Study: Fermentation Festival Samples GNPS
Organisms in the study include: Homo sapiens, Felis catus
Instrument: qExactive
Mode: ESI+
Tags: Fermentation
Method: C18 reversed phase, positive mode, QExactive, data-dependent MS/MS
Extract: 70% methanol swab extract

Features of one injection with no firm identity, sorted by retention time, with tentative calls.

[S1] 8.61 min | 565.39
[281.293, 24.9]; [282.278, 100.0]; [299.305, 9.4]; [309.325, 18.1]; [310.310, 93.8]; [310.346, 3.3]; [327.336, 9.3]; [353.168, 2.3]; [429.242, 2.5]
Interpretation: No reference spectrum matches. No confident formula.

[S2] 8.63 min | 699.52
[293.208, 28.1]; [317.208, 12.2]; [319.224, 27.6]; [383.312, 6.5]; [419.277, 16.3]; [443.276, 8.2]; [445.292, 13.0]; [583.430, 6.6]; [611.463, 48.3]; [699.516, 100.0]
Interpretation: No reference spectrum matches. No confident formula.

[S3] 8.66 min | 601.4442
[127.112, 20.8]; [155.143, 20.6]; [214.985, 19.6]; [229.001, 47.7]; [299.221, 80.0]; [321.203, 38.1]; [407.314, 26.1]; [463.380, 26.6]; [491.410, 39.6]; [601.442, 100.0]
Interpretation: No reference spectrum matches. No confident formula. By mass alone: 127.112 C8H15O+.

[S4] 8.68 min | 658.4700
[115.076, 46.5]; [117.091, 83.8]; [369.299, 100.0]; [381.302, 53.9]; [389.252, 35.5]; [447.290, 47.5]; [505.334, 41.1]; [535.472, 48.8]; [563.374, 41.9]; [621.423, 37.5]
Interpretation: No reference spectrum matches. No confident formula. By mass alone: 117.091 C6H13O2+, 115.076 C6H11O2+.

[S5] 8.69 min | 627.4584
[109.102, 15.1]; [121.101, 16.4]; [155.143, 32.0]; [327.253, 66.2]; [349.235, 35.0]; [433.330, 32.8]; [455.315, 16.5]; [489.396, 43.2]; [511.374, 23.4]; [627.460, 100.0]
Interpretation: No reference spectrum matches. No confident formula. By mass alone: 155.143 C10H19O+, 121.101 C9H13+, 109.102 C8H13+.

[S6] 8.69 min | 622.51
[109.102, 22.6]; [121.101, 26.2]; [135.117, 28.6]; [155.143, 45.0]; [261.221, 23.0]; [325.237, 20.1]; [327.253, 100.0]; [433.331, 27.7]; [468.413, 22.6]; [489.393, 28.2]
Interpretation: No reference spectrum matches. No confident formula. By mass alone: 155.143 C10H19O+, 135.117 C10H15+, 121.101 C9H13+, 109.102 C8H13+.

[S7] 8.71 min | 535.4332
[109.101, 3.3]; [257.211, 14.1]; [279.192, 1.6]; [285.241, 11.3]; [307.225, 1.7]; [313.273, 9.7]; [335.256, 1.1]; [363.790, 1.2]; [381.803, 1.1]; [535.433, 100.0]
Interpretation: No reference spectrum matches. No confident formula. By mass alone: 109.101 C8H13+.

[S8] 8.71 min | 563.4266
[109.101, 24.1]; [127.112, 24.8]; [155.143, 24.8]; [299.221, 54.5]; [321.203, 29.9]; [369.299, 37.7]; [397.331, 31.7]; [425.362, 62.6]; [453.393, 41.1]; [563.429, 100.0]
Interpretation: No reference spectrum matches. No confident formula. By mass alone: 155.143 C10H19O+, 127.112 C8H15O+, 109.101 C8H13+.

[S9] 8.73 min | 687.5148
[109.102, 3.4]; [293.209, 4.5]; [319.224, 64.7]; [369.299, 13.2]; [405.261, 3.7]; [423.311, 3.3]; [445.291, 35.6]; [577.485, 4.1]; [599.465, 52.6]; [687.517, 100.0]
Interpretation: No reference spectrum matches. No confident formula. By mass alone: 109.102 C8H13+.

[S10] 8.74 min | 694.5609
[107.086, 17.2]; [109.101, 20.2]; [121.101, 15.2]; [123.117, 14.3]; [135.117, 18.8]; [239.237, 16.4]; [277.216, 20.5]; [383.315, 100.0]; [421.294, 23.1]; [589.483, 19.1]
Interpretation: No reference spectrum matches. No confident formula. By mass alone: 135.117 C10H15+, 123.117 C9H15+, 121.101 C9H13+, 109.101 C8H13+, 107.086 C8H11+.

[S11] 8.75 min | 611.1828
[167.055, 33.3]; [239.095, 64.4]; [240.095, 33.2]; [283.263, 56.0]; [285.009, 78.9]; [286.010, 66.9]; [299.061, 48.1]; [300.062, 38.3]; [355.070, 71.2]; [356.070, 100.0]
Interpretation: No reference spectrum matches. No confident formula.

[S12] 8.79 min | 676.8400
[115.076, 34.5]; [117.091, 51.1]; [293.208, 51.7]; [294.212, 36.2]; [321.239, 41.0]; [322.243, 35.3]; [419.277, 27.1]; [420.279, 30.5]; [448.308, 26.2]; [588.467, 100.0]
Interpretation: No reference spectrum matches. No confident formula. By mass alone: 117.091 C6H13O2+, 115.076 C6H11O2+.

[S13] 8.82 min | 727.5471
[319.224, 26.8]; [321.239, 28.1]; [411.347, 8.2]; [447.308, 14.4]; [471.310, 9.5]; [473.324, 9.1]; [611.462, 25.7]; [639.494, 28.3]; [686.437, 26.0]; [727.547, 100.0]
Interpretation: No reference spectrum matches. No confident formula.

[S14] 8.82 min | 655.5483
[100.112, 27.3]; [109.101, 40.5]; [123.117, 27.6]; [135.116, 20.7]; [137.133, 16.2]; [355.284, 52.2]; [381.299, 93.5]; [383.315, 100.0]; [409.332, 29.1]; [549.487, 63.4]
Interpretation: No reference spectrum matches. No confident formula. By mass alone: 137.133 C10H17+, 135.116 C10H15+, 123.117 C9H15+, 109.101 C8H13+, 100.112 C6H14N+.

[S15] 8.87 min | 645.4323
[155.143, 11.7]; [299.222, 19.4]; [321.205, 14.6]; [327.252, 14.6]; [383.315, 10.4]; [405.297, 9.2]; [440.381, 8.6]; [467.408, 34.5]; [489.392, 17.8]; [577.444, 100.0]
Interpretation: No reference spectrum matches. No confident formula. By mass alone: 155.143 C10H19O+.
